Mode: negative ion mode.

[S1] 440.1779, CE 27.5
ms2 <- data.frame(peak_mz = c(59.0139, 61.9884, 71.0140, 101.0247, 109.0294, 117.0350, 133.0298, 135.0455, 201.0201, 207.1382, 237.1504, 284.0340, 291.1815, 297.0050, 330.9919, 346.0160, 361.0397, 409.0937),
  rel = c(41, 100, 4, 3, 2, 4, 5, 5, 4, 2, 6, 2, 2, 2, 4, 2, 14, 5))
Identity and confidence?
Tentative formulas, best first: C17H30NO12- 0.87. If C17H30NO12-: fragment formulas: 237.1504 C14H21O3-, 135.0455 C8H7O2-, 133.0298 C8H5O2-, 117.0350 C8H5O-, 59.0139 C2H3O2-.

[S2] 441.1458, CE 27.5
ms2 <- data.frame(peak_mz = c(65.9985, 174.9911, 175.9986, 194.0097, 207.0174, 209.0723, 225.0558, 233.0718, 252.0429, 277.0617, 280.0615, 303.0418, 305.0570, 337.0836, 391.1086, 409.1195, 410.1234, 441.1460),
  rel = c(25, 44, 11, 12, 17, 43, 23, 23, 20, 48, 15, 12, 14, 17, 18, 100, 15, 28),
  ion = c("C3NO-", NA, NA, NA, "C9H5NO5-•", "C13H9N2O-", "C14H9O3-", "C15H9N2O-", "C15H8O4-•", "C16H9N2O3- (loss of C10H12O2)", "C16H10NO4- (loss of C10H11NO)", NA, "C17H9N2O4- (loss of C9H12O)", "C18H13N2O5- (loss of C8H8)", "C25H15N2O3- (loss of CH6O2)", "C25H17N2O4- (loss of CH4O)", NA, "precursor"))
What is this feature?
Best ion formula, uncertain: C26H21N2O5-. (p = 0.58).
Structure candidates for C26H22N2O5 [M-H]-, most likely first: COC(=O)C(Cc1ccccc1)NC(=O)Nc1ccc(-c2cc3ccccc3oc2=O)cc1 0.14 | COC(=O)C(Cc1ccccc1)NC(=O)Nc1cccc(-c2cc3ccccc3oc2=O)c1 0.11 | COC(=O)c1cc(OC)c(OC)cc1NC(=O)c1cc(-c2ccccc2)nc2ccccc12 0.11 | not listed 0.64

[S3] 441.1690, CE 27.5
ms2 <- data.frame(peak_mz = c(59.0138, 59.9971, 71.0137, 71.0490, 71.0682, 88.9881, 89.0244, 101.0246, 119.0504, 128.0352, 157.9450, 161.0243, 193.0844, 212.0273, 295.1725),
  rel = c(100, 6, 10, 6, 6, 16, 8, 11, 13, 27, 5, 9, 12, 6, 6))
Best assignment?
Small ions: 128.0352 C5H6NO3-, 101.0246 C4H5O3-, 89.0244 C3H5O3-, 71.0137 C3H3O2-, 59.0138 C2H3O2-.

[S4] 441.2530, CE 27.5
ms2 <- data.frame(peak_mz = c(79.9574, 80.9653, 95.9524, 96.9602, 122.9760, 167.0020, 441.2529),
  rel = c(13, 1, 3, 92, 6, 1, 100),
  ion = c(NA, NA, NA, "HO4S-", "C2H3O4S-", NA, "precursor"))
What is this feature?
Tentatively CCCCCCCCCCCCOCCOCCOCCOCCOS(=O)(=O)O or a related isomer (C20H42O8S, [M-H]-). Likely class: Organic sulfuric acids and derivatives. (p = 0.59).
Structure candidates for C20H42O8S [M-H]-, most likely first: CCCCCCCCCCCCOCCOCCOCCOCCOS(=O)(=O)O 0.59 | not listed 0.41

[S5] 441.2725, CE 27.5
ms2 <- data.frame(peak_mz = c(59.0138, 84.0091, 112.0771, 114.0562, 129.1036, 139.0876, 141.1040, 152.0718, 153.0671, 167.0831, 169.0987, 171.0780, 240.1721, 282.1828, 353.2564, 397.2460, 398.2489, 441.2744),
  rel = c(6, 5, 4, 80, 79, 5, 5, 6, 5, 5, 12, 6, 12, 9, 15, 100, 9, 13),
  ion = c("C2H3O2-", "C3H2NO2-", NA, "C5H8NO2-", "C6H13N2O-", "C7H11N2O-", "C7H13N2O-", "C8H10NO2-", "C7H9N2O2-", "C8H11N2O2-", "C8H13N2O2-", "C7H11N2O3-", "C12H22N3O2-", "C14H24N3O3- (loss of C7H13NO3)", "C18H33N4O3- (loss of C3H4O3)", "C19H33N4O5- (loss of C2H4O)", NA, "precursor"))
Best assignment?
C21H37N4O6-; most likely C21H38N4O6 as [M-H]-. No structure assigned. (p = 0.81).

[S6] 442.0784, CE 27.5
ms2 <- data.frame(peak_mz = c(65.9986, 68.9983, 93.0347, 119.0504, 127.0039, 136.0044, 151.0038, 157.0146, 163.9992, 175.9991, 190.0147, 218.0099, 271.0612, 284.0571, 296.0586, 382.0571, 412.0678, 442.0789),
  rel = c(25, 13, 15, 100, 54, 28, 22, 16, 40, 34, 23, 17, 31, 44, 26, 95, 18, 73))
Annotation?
Neutral losses: CH2O to 412.0678, C2H4O2 to 382.0571. Tentative formulas, best first: C21H16NO10- 0.74; C13H22N3O10P2- 0.26. The first would be C21H17NO10 as [M-H]-. If C21H16NO10-: fragment formulas: 412.0678 C20H14NO9-, 382.0571 C19H12NO8-, 284.0571 C15H10NO5-, 271.0612 C15H11O5-, 157.0146 C6H5O5-, 127.0039 C5H3O4-, 119.0504 C8H7O-, 93.0347 C6H5O-, 68.9983 C3HO2-, 65.9986 C3NO-.

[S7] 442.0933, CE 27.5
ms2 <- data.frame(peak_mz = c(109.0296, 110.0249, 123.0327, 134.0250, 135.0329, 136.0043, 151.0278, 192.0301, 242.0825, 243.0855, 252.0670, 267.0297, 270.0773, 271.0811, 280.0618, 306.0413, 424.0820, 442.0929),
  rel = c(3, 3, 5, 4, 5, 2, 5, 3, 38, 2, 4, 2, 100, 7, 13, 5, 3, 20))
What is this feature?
Best ion formula, uncertain: C25H16NO7-.

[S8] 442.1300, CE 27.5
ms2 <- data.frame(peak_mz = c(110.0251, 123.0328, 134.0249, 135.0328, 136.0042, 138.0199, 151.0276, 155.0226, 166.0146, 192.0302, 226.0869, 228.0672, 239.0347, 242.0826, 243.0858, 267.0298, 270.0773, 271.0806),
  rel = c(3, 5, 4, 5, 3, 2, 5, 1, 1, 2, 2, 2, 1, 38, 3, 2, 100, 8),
  ion = c(NA, NA, "C7H4NO2-", NA, NA, NA, NA, NA, NA, NA, NA, NA, NA, "C14H12NO3-", NA, NA, "C15H12NO4- (loss of C11H8O2)", NA))
What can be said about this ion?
Best ion formula, uncertain: C26H20NO6-. (p = 0.61).

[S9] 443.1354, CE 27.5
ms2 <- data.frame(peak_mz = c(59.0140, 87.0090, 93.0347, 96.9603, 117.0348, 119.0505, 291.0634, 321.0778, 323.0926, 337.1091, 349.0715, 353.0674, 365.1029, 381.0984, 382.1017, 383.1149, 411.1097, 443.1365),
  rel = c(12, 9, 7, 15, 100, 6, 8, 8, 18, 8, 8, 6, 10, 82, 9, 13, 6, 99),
  ion = c("C2H3O2-", "C3H3O3-", "C6H5O-", NA, "C8H5O-", "C8H7O-", NA, "C19H13O5- (loss of C4H10O4)", "C19H15O5- (loss of C4H8O4)", "C20H17O5- (loss of C3H6O4)", "C20H13O6- (loss of C3H10O3)", "C19H13O7- (loss of C4H10O2)", "C21H17O6- (loss of C2H6O3)", "C21H17O7- (loss of C2H6O2)", NA, "C21H19O7- (loss of C2H4O2)", "C22H19O8- (loss of CH4O)", "precursor"))
What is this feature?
Best ion formula, uncertain: C23H23O9-. (p = 0.84).

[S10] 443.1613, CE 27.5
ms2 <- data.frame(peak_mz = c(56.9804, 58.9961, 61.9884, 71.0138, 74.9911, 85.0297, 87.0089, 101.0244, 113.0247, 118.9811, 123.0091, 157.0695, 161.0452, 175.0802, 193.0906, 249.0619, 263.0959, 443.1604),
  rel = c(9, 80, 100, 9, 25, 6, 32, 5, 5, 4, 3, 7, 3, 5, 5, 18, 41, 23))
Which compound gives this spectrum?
Small ions: 87.0089 C3H3O3-, 85.0297 C4H5O2-, 71.0138 C3H3O2-. Tentative formulas, best first: C18H27N4O7S- 0.16.

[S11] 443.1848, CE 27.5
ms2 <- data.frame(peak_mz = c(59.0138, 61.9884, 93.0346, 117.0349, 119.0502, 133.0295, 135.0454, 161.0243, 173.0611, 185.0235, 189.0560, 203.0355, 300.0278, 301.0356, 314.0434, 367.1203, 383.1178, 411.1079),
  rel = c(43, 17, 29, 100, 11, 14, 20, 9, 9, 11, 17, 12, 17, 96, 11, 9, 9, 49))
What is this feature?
Small ions: 93.0346 C6H5O-, 59.0138 C2H3O2-.

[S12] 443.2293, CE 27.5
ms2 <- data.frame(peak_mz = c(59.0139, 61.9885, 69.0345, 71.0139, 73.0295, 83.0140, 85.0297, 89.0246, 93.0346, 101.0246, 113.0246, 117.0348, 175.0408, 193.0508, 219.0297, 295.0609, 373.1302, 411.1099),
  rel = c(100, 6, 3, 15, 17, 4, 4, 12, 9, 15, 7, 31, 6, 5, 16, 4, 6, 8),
  ion = c("C2H3O2-", NA, NA, "C3H3O2-", "C3H5O2-", "C4H3O2-", NA, "C3H5O3-", "C6H5O-", "C4H5O3-", "C5H5O3-", "C8H5O-", "C10H7O3-", "C10H9O4-", "C11H7O5-", NA, NA, NA))
Identity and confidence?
Best ion formula, uncertain: C22H35O9-. (p = 0.68).

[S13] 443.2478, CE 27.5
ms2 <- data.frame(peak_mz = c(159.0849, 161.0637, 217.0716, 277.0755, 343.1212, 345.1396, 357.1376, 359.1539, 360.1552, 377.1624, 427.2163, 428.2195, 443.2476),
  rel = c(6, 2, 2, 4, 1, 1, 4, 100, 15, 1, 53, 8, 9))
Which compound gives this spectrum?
Tentative formulas, best first: C23H39O6S- 0.79. The first would be C23H40O6S as [M-H]-. If C23H39O6S-: fragments: 427.2163 C22H35O6S-, 359.1539 C17H27O6S-, 159.0849 C8H15OS-.

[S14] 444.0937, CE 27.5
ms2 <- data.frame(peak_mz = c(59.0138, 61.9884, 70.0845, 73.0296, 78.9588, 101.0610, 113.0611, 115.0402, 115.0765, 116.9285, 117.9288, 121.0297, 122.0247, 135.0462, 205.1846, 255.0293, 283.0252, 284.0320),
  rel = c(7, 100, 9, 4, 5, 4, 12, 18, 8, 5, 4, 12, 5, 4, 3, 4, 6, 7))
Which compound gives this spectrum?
Small ions: 115.0765 C6H11O2-, 115.0402 C5H7O3-, 113.0611 C6H9O2-, 59.0138 C2H3O2-.

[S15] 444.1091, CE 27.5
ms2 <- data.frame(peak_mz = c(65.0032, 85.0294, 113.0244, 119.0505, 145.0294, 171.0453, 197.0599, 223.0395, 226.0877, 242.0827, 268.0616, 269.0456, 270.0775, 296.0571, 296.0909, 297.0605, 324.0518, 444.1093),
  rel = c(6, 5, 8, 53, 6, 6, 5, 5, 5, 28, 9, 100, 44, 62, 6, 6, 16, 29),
  ion = c("C4HO-", "C4H5O2-", "C5H5O3-", "C8H7O-", "C9H5O2-", "C11H7O2-", NA, NA, "C14H12NO2-", "C14H12NO3-", "C15H10NO4- (loss of C10H8O3)", "C15H9O5- (loss of C10H9NO2)", "C15H12NO4- (loss of C10H6O3)", "C16H10NO5- (loss of C9H8O2)", NA, NA, "C17H10NO6- (loss of C8H8O)", "precursor"))
Identity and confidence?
Best ion formula, uncertain: C25H18NO7-. (p = 0.82).

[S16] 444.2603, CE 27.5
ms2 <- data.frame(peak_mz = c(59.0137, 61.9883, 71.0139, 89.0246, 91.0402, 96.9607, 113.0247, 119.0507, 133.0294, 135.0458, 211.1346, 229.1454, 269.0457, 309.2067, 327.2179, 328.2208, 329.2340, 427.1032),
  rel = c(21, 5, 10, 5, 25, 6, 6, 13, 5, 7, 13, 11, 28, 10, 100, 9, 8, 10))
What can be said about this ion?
Tentative formulas, best first: C22H38NO8- 0.74. If C22H38NO8-: assigned ions: 329.2340 C18H33O5-, 327.2179 C18H31O5-, 309.2067 C18H29O4-, 229.1454 C12H21O4-, 211.1346 C12H19O3-, 135.0458 C8H7O2-, 133.0294 C8H5O2-, 119.0507 C8H7O-, 113.0247 C5H5O3-, 91.0402 C3H7O3-, 89.0246 C3H5O3-, 71.0139 C3H3O2-, 59.0137 C2H3O2-.

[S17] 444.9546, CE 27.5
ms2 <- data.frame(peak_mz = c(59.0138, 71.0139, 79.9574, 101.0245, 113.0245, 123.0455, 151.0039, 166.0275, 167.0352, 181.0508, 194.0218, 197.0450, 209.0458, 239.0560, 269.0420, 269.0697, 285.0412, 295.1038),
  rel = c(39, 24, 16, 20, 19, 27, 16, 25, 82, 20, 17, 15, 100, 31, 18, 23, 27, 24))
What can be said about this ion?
Best ion formula, uncertain: C15H9O12S2-.

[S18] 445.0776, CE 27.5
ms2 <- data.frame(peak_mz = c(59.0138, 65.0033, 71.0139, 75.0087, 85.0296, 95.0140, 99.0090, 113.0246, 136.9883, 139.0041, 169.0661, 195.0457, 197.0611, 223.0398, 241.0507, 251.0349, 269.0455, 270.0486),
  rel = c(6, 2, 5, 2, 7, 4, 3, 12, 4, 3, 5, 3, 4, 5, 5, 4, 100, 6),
  ion = c("C2H3O2-", NA, "C3H3O2-", NA, "C4H5O2-", NA, NA, "C5H5O3-", NA, NA, "C12H9O-", NA, "C13H9O2-", NA, "C14H9O4-", NA, "C15H9O5- (loss of C6H8O6)", NA))
Annotation?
[M-H]- of C21H18O11; probably apigenin-7-O-glucuronide, O=C(O)C1OC(Oc2cc(O)c3c(=O)cc(-c4ccc(O)cc4)oc3c2)C(O)C(O)C1O or a near isomer. Likely class: Flavonoids. (p = 0.81).
Structure candidates for C21H18O11 [M-H]-, most likely first: 5,7,2'-Trihydroxyflavone 7-glucuronide, O=C(O)C1OC(Oc2cc(O)c3c(=O)cc(-c4ccccc4O)oc3c2)C(O)C(O)C1O 0.20 | apigenin-7-O-glucuronide, O=C(O)C1OC(Oc2cc(O)c3c(=O)cc(-c4ccc(O)cc4)oc3c2)C(O)C(O)C1O 0.13 | O=C(O)C1OC(Oc2cc(O)c3c(=O)c(-c4ccc(O)cc4)coc3c2)C(O)C(O)C1O 0.03 | not listed 0.64

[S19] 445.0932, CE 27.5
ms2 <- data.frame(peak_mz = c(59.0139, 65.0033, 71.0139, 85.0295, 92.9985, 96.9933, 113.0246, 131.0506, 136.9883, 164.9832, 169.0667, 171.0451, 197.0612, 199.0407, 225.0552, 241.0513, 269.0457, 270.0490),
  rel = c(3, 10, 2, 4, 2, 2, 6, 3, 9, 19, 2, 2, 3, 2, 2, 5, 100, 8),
  ion = c(NA, "C4HO-", NA, "C4H5O2-", NA, NA, "C5H5O3-", NA, NA, NA, NA, NA, NA, NA, NA, "C14H9O4-", "C15H9O5- (loss of C10H8O3)", NA))
Best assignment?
Best ion formula, uncertain: C25H17O8-. (p = 0.63).

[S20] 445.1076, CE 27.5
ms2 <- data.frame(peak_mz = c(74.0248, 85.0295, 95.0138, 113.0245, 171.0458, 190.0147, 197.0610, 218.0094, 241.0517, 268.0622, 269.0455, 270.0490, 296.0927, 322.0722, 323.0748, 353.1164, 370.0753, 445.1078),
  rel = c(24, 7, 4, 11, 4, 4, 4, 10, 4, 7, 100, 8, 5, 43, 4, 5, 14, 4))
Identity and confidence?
Neutral losses: C2H5NO2 to 370.0753. Tentative formulas, best first: C21H21N2O7S- 0.82. The first would be C21H22N2O7S as [M-H]-. If C21H21N2O7S-: assigned ions: 370.0753 C19H16NO5S-, 322.0722 C18H12NO5-, 296.0927 C17H14NO4-, 268.0622 C15H10NO4-, 241.0517 C14H9O4-, 171.0458 C11H7O2-, 113.0245 C5H5O3-, 85.0295 C4H5O2-, 74.0248 C2H4NO2-.

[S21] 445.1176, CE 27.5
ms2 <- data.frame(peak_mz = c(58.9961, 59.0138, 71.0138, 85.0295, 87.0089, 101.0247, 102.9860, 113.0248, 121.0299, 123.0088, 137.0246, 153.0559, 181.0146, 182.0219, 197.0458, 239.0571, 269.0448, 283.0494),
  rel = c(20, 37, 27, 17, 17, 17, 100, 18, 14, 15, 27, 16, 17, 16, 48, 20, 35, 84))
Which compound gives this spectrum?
Tentative formulas, best first: C19H25O10S- 0.61. The first would be C19H26O10S as [M-H]-. If C19H25O10S-: fragments: 283.0494 C9H15O8S-, 239.0571 C11H11O6-, 197.0458 C9H9O5-, 181.0146 C8H5O5-, 153.0559 C8H9O3-, 137.0246 C7H5O3-, 121.0299 C7H5O2-, 113.0248 C5H5O3-, 102.9860 C3H3O2S-, 101.0247 C4H5O3-, 87.0089 C3H3O3-, 85.0295 C4H5O2-, 71.0138 C3H3O2-, 59.0138 C2H3O2-, 58.9961 C2H3S-.

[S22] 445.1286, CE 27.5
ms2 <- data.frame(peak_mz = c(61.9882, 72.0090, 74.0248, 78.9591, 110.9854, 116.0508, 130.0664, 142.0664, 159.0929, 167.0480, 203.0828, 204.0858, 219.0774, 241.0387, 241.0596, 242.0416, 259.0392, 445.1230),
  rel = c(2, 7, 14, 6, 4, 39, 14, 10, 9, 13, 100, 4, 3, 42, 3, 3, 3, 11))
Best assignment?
Small ions: 159.0929 C10H11N2-, 142.0664 C10H8N-, 130.0664 C9H8N-, 116.0508 C8H6N-, 74.0248 C2H4NO2-, 72.0090 C2H2NO2-. Tentative formulas, best first: C21H22ClN4O5- 0.38.

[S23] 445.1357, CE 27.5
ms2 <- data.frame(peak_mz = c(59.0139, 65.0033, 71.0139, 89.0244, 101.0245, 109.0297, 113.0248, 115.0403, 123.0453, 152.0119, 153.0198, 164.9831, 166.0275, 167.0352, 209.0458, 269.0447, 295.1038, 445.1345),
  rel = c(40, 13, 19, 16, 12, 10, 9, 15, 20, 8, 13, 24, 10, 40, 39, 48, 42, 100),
  ion = c("C2H3O2-", "C4HO-", "C3H3O2-", "C3H5O3-", "C4H5O3-", "C6H5O2-", "C5H5O3-", "C5H7O3-", "C7H7O2-", "C7H4O4-•", "C7H5O4-", NA, "C8H6O4-•", "C8H7O4-", "C10H9O5-", NA, "C11H19O9- (loss of C8H6O3)", "precursor"))
Which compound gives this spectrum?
C19H25O12-; most likely C19H26O12 as [M-H]-. No structure assigned. Likely class: Tannins. (p = 0.98).

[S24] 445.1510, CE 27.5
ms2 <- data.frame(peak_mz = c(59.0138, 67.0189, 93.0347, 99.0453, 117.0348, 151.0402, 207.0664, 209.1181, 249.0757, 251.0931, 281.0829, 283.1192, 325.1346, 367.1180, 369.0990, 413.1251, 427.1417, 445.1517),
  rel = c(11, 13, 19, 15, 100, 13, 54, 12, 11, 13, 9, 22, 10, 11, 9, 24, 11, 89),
  ion = c("C2H3O2-", "C4H3O-", "C6H5O-", "C5H7O2-", "C8H5O-", "C8H7O3-", "C11H11O4-", "C12H17O3-", NA, "C13H15O5- (loss of C10H10O4)", "C17H13O4- (loss of C6H12O5)", "C14H19O6- (loss of C9H6O3)", NA, "C21H19O6- (loss of C2H6O3)", "C20H17O7- (loss of C3H8O2)", "C22H21O8- (loss of CH4O)", "C23H23O8- (loss of H2O)", "precursor"))
What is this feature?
Best ion formula, uncertain: C23H25O9-. (p = 0.83).

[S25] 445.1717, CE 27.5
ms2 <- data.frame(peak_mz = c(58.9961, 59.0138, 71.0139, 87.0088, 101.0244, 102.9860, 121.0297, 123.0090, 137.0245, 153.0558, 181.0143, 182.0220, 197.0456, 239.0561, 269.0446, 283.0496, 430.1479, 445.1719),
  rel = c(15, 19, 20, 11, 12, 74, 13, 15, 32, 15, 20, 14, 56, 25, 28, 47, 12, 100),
  ion = c(NA, "C2H3O2-", "C3H3O2-", "C3H3O3-", "C4H5O3-", NA, "C7H5O2-", NA, "C7H5O3-", "C8H9O3-", "C8H5O5-", "C8H6O5-•", "C9H9O5-", "C11H11O6-", NA, NA, "C19H26O11-•", "precursor"))
Annotation?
Best ion formula, uncertain: C20H29O11-. (p = 0.68).
Structure candidates for C20H30O11 [M-H]-, most likely first: Cistanoside G, CC1OC(OCCc2ccc(O)cc2)C(O)C(OC2OC(CO)C(O)C(O)C2O)C1O 0.04 | OCC1OC(OCC2OC(O)(CCc3ccccc3)C(O)C(O)C2O)C(O)C(O)C1O 0.03 | Cc1ccc(COC2C(CO)OC(OC3OC(CO)C(O)C(O)C3O)C(O)C2O)cc1 0.03 | crosatoside B, CC1OC(OC2C(OCCc3ccc(O)cc3)OC(CO)C(O)C2O)C(O)C(O)C1O 0.03 | not listed 0.87

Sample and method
Organism listed for the study: Scutellaria barbata
Mass spectrometer: Q Exactive
Dataset: Reference metabolome of Scutellaria barbata, several tissues, redundant spectra removed
